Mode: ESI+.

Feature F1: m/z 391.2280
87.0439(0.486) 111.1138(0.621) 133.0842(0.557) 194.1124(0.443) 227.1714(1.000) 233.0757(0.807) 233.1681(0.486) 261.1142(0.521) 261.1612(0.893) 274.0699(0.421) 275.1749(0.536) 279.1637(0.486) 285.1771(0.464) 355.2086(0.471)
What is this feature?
Precursor loses 2 H2O to 355.2086. Fragments with one fitting formula: 87.0439 C4H7O2+. No formula scored well. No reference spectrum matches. RT = 3.3 min

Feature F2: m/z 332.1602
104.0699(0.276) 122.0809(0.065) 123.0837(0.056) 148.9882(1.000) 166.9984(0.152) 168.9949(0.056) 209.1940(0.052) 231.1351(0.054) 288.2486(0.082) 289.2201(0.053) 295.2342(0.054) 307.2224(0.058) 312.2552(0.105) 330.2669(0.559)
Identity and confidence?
Fragments with one fitting formula: 122.0809 C4H12NO3+, 104.0699 C4H10NO2+. No formula scored well. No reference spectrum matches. RT = 5.1 min

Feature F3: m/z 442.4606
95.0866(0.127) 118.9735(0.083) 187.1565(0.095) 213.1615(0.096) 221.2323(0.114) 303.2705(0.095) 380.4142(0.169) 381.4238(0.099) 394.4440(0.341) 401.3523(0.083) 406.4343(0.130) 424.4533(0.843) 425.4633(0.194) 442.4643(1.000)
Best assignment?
Best ion formula, uncertain: C28H60NO2+. RT = 8.5 min

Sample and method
Species: Homo sapiens
MS platform: maXis
Preparation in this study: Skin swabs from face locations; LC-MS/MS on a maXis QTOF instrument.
Time: day 1, 4 hours after first use
Treatment: Colgate facial cleanser
Material: facial skin swab
Study: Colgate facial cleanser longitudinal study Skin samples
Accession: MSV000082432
